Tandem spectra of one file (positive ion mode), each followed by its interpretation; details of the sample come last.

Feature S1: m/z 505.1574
291.1451 <100>  505.1560 <66>[C23H29N4O5S2+ (precursor)]  215.0196 <23>
167.0158 <22>[C8H7O2S+]  123.0663 <20>[C5H7N4+]  503.1417 <17>
171.0476 <15>[C8H11O2S+]  292.1485 <14>  123.0436 <11>[C7H7O2+]
181.0855 <8>[C10H13O3+]
Ion formula probably C23H29N4O5S2+. Estimated probability 0.53. Retention 355 s.

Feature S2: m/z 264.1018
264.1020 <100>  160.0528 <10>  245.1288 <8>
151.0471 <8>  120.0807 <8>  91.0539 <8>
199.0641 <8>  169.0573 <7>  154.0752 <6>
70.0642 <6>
Ion formula probably C17H14NO2+. A better scan would help confirm this. Retention 263 s.

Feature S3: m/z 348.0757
261.0073 <100>[C10H13O2S3+]  199.0248 <47>[C9H11OS2+]  211.9962 <30>[C9H8O2S2+•]
227.0196 <25>[C10H11O2S2+]  245.9828 <19>[C9H10O2S3+•]  348.0755 <18>[C14H22NO3S3+ (precursor)]
262.0095 <14>  213.0019 <9>  263.0034 <7>
214.0108 <7>
Ion formula probably C14H22NO3S3+. Estimated probability 0.87. Retention 302 s.

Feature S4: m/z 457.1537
457.1541 <100>[C22H25N4O5S+ (precursor)]  271.0653 <78>[C13H11N4OS+]  181.0858 <31>[C10H13O3+]
335.1496 <15>[C19H19N4O2+]  429.1602 <13>[C21H25N4O4S+]  272.0679 <12>
399.1116 <12>[C19H19N4O4S+]  413.1278 <12>[C20H21N4O4S+]  261.0816 <11>[C14H15NO2S+•]
414.1319 <6>
C22H25N4O5S+; most likely C22H24N4O5S as [M+H]+. No structure assigned. Estimated probability 0.86. Retention 344 s.

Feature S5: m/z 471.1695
271.0653 <100>[C13H11N4OS+]  471.1700 <46>[C23H27N4O5S+ (precursor)]  181.0862 <37>[C10H13O3+]
272.0686 <15>  208.0537 <8>[C9H10N3OS+]  291.1454 <7>[C14H19N4O3+]
183.0109 <6>[C8H7O3S+]  232.0966 <6>[C13H14NO3+]  123.0665 <4>[C5H7N4+]
256.0414 <4>
Ion formula probably C23H27N4O5S+. Estimated probability 0.69. Retention 374 s.

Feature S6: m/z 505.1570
291.1453 <100>  505.1566 <54>[C23H29N4O5S2+ (precursor)]  215.0195 <29>
167.0162 <24>[C8H7O2S+]  123.0664 <22>[C5H7N4+]  171.0475 <18>[C8H11O2S+]
292.1479 <14>  123.0440 <13>[C7H7O2+]  261.0986 <8>
139.0211 <8>[C7H7OS+]
Ion formula probably C23H29N4O5S2+. Estimated probability 0.53. Retention 366 s.

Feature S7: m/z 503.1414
503.1410 <100>[C23H27N4O5S2+ (precursor)]  291.1452 <88>[C14H19N4O3+]  317.0519 <38>
181.0857 <22>[C10H13O3+]  215.0197 <20>  427.1447 <13>
167.0152 <11>[C8H7O2S+]  123.0666 <11>[C5H7N4+]  475.1456 <10>[C22H27N4O4S2+]
413.1262 <9>[C20H21N4O4S+]
Ion formula probably C23H27N4O5S2+. A better scan would help confirm this. Estimated probability 0.69. Retention 377 s.

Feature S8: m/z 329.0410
329.0410 <100>[C16H13N2O2S2+ (precursor)]  281.0379 <88>[C15H9N2O2S+]  314.0177 <18>[C15H10N2O2S2+•]
282.0407 <15>  296.0615 <15>[C16H12N2O2S+•]  298.9949 <4>
283.0368 <4>[C15H11N2S2+]
Ion formula probably C16H13N2O2S2+. Estimated probability 0.53. Retention 366 s.

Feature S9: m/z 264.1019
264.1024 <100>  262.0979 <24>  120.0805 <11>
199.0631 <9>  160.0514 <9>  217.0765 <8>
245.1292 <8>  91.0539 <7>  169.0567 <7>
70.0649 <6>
Fragments with one fitting formula: 91.0539 C7H7+, 70.0649 C4H8N+. Commonly read as 91.0539 (benzyl or tropylium), 70.0649 (proline immonium), though other structures fit. Retention 275 s.

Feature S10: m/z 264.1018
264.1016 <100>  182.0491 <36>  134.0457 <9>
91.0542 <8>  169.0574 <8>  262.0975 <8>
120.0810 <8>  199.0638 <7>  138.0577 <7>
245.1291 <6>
Fragments with one fitting formula: 91.0542 C7H7+. Commonly read as 91.0542 (benzyl or tropylium), though other structures fit. Retention 278 s.

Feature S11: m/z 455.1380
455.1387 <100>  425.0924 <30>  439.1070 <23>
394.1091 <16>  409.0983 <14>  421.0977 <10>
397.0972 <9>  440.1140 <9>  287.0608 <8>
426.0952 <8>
Tentative formulas, best first: C22H23N4O5S+ 0.44. Retention 384 s.

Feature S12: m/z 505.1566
291.1457 <100>  505.1570 <51>[C23H29N4O5S2+ (precursor)]  215.0201 <28>
123.0667 <22>[C5H7N4+]  167.0165 <21>[C8H7O2S+]  171.0474 <15>[C8H11O2S+]
503.1425 <14>  292.1485 <11>  123.0443 <11>[C7H7O2+]
181.0860 <10>[C10H13O3+]
Ion formula probably C23H29N4O5S2+. Estimated probability 0.53. Retention 356 s.

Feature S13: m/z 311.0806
311.0806 <100>[C12H15N4O4S+ (precursor)]  156.0768 <57>[C6H10N3O2+]  108.0445 <45>[C6H6NO+]
92.0492 <23>[C6H6N+]  156.0111 <20>[C6H6NO2S+]  309.0718 <19>
154.0607 <8>[C6H8N3O2+]  261.0700 <8>
[M+H]+ of C12H14N4O4S, probably Sulfadimethoxine, COc1cc(NS(=O)(=O)c2ccc(N)cc2)nc(OC)n1. Estimated probability 0.75. Retention 363 s.
Chance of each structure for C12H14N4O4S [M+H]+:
- Sulfadimethoxine, COc1cc(NS(=O)(=O)c2ccc(N)cc2)nc(OC)n1: 75%
- sulphamoprine, COc1cc(OC)nc(NS(=O)(=O)c2ccc(N)cc2)n1: 9%
- Sulfadoxine, COc1ncnc(NS(=O)(=O)c2ccc(N)cc2)c1OC: 5%
- none of these: 11%

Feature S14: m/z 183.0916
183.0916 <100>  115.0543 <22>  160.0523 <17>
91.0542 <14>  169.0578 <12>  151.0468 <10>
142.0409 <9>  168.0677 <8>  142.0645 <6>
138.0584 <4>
[M+H]+ of C12H10N2: Harman, Cc1nccc2c1[nH]c1ccccc12. Retention 268 s.

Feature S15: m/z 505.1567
291.1452 <100>  505.1560 <62>[C23H29N4O5S2+ (precursor)]  215.0196 <28>
167.0160 <24>[C8H7O2S+]  123.0664 <20>[C5H7N4+]  171.0474 <17>[C8H11O2S+]
292.1482 <15>  123.0439 <12>[C7H7O2+]  261.0985 <8>
139.0212 <7>[C7H7OS+]
Ion formula probably C23H29N4O5S2+. Estimated probability 0.53. Retention 364 s.

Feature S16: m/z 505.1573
291.1449 <100>  505.1559 <66>[C23H29N4O5S2+ (precursor)]  215.0196 <23>
167.0162 <19>[C8H7O2S+]  123.0665 <18>[C5H7N4+]  503.1422 <17>
292.1483 <13>  171.0470 <13>[C8H11O2S+]  123.0440 <10>[C7H7O2+]
181.0863 <8>[C10H13O3+]
Ion formula probably C23H29N4O5S2+. Estimated probability 0.53. Retention 353 s.

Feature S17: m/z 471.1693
271.0651 <100>[C13H11N4OS+]  471.1690 <46>[C23H27N4O5S+ (precursor)]  181.0861 <36>[C10H13O3+]
272.0676 <15>  208.0545 <6>[C9H10N3OS+]  232.0970 <6>[C13H14NO3+]
Ion formula probably C23H27N4O5S+. Estimated probability 0.69. Retention 380 s.

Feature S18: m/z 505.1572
291.1451 <100>  505.1551 <49>[C23H29N4O5S2+ (precursor)]  503.1577 <31>
215.0201 <18>  123.0665 <17>[C5H7N4+]  292.1484 <15>
167.0165 <14>[C8H7O2S+]  171.0481 <7>[C8H11O2S+]  123.0440 <7>[C7H7O2+]
181.0852 <6>[C10H13O3+]
Ion formula probably C23H29N4O5S2+. Estimated probability 0.53. Retention 324 s.

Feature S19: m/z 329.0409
329.0414 <100>[C16H13N2O2S2+ (precursor)]  281.0380 <87>[C15H9N2O2S+]  314.0175 <19>[C15H10N2O2S2+•]
282.0407 <17>  296.0615 <14>[C16H12N2O2S+•]  298.9943 <5>
Ion formula probably C16H13N2O2S2+. Estimated probability 0.53. Retention 365 s.

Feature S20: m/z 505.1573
291.1453 <100>  505.1564 <50>[C23H29N4O5S2+ (precursor)]  123.0662 <20>[C5H7N4+]
503.1420 <20>  215.0195 <19>  292.1483 <15>
167.0162 <14>[C8H7O2S+]  171.0473 <13>[C8H11O2S+]  181.0874 <9>
123.0439 <7>[C7H7O2+]
Ion formula probably C23H29N4O5S2+. Estimated probability 0.53. Retention 341 s.

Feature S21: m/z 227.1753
227.1755 <100>[C12H23N2O2+ (precursor)]  86.0963 <81>[C5H12N+]  154.1590 <27>[C10H20N+]
199.1802 <19>[C11H23N2O+]  182.1539 <13>[C11H20NO+]  114.0910 <11>[C6H12NO+]
72.0439 <7>[C3H6NO+]  87.0999 <5>
[M+H]+ of C12H22N2O2; a weak lead is Cyclo(L-leucyl-leucyl), CC(C)CC1NC(=O)C(CC(C)C)NC1=O or something close to it. Likely class: Carboxylic acids and derivatives. Estimated probability 0.52. Retention 332 s.
Chance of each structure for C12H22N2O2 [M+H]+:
- Cyclo(L-leucyl-leucyl), CC(C)CC1NC(=O)C(CC(C)C)NC1=O: 52%
- Cyclo-(Leu-Ile), CCC(C)C1N=C(O)C(CC(C)C)N=C1O: 4%
- none of these: 44%

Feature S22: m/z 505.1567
291.1453 <100>  505.1563 <44>[C23H29N4O5S2+ (precursor)]  215.0193 <22>
167.0160 <21>[C8H7O2S+]  123.0661 <19>  503.1409 <16>
292.1483 <16>  181.0861 <12>[C10H13O3+]  171.0474 <12>[C8H11O2S+]
261.0980 <9>
Ion formula probably C23H29N4O5S2+. Estimated probability 0.53. Retention 371 s.

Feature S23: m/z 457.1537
457.1541 <100>[C22H25N4O5S+ (precursor)]  271.0650 <82>[C13H11N4OS+]  181.0854 <30>[C10H13O3+]
272.0664 <15>  429.1593 <14>[C21H25N4O4S+]  335.1489 <14>[C19H19N4O2+]
399.1140 <12>[C21H21NO5S+•]  413.1286 <11>[C20H21N4O4S+]  261.0805 <10>[C12H13N4OS+]
291.1461 <8>
C22H25N4O5S+; most likely C22H24N4O5S as [M+H]+. No structure assigned. Estimated probability 0.85. Retention 342 s.

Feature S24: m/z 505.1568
291.1456 <100>  505.1559 <33>[C23H29N4O5S2+ (precursor)]  215.0193 <22>
503.1423 <20>  123.0666 <17>[C5H7N4+]  292.1483 <15>
167.0159 <14>[C8H7O2S+]  171.0475 <12>[C8H11O2S+]  181.0860 <12>[C10H13O3+]
123.0446 <10>[C7H7O2+]
Ion formula probably C23H29N4O5S2+. Estimated probability 0.53. Retention 373 s.

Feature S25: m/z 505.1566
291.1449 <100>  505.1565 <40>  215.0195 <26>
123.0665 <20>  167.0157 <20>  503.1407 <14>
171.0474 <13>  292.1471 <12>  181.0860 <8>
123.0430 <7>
Ion formula probably C23H29N4O5S2+. Retention 339 s.

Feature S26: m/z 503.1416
503.1408 <100>[C23H27N4O5S2+ (precursor)]  291.1452 <74>[C14H19N4O3+]  317.0525 <34>[C14H13N4OS2+]
181.0855 <23>[C10H13O3+]  123.0664 <11>[C5H7N4+]  475.1461 <10>[C22H27N4O4S2+]
215.0196 <10>  428.1500 <9>[C21H24N4O4S+•]  302.0280 <8>
427.1437 <7>[C21H23N4O4S+]
Ion formula probably C23H27N4O5S2+. A better scan would help confirm this. Estimated probability 0.69. Retention 378 s.

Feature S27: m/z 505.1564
291.1455 <100>  505.1560 <46>  503.1503 <21>
215.0196 <19>  123.0663 <13>[C5H7N4+]  292.1470 <11>
167.0171 <11>[C8H7O2S+]  171.0481 <9>[C8H11O2S+]  123.0444 <6>[C7H7O2+]
181.0858 <6>[C10H13O3+]
Ion formula probably C23H29N4O5S2+. Estimated probability 0.53. Retention 326 s.

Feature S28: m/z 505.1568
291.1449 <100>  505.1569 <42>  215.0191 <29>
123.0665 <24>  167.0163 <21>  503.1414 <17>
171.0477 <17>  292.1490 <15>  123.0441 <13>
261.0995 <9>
Fragments with one fitting formula: 123.0665 C5H7N4+, 123.0441 C7H7O2+. Tentative formulas, best first: C23H29N4O5S2+ 0.08. Retention 338 s.

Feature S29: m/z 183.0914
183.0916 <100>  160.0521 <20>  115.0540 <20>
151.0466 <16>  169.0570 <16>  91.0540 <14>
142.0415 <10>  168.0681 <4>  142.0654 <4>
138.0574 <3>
[M+H]+ of C12H10N2: Harman, Cc1nccc2c1[nH]c1ccccc12. Retention 266 s.

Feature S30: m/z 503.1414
503.1408 <100>[C23H27N4O5S2+ (precursor)]  291.1450 <77>[C14H19N4O3+]  317.0522 <58>
181.0859 <27>[C10H13O3+]  427.1432 <18>[C21H23N4O4S+]  428.1496 <16>[C21H24N4O4S+•]
475.1465 <12>[C22H27N4O4S2+]  413.1270 <11>[C20H21N4O4S+]  318.0549 <10>
302.0288 <10>
Ion formula probably C23H27N4O5S2+. Estimated probability 0.71. Retention 392 s.

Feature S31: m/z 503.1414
503.1413 <100>[C23H27N4O5S2+ (precursor)]  291.1458 <80>[C14H19N4O3+]  317.0528 <39>[C14H13N4OS2+]
181.0860 <27>[C10H13O3+]  475.1479 <11>[C22H27N4O4S2+]  215.0197 <10>
123.0665 <9>[C5H7N4+]  427.1445 <9>[C21H23N4O4S+]  318.0540 <8>
428.1483 <8>
Ion formula probably C23H27N4O5S2+. A better scan would help confirm this. Estimated probability 0.69. Retention 380 s.

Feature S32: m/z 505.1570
291.1453 <100>  505.1563 <43>[C23H29N4O5S2+ (precursor)]  215.0192 <23>
123.0662 <22>[C5H7N4+]  167.0158 <20>[C8H7O2S+]  171.0472 <16>[C8H11O2S+]
292.1481 <14>  503.1415 <12>  181.0861 <11>[C10H13O3+]
123.0438 <10>[C7H7O2+]
Ion formula probably C23H29N4O5S2+. Estimated probability 0.53. Retention 370 s.

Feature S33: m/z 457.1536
457.1529 <100>[C22H25N4O5S+ (precursor)]  271.0648 <89>[C13H11N4OS+]  181.0857 <28>[C10H13O3+]
429.1586 <18>[C21H25N4O4S+]  335.1503 <15>[C19H19N4O2+]  399.1124 <15>[C19H19N4O4S+]
272.0675 <13>  413.1270 <11>[C20H21N4O4S+]  261.0802 <11>[C12H13N4OS+]
414.1339 <6>
C22H25N4O5S+; most likely C22H24N4O5S as [M+H]+. No structure assigned. Estimated probability 0.85. Retention 349 s.

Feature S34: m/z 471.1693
271.0654 <100>[C13H11N4OS+]  471.1694 <43>[C23H27N4O5S+ (precursor)]  181.0862 <38>[C10H13O3+]
272.0679 <15>  208.0542 <6>[C9H10N3OS+]  232.0977 <6>[C13H14NO3+]
Ion formula probably C23H27N4O5S+. Estimated probability 0.69. Retention 382 s.

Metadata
Organism: Burkholderia
MS platform: impact
Time: 24 h
Extract: ethyl acetate
Strain: Burkholderia cenocepacia C5424
Medium: LB
Project: Burkholderia trimethoprim LB
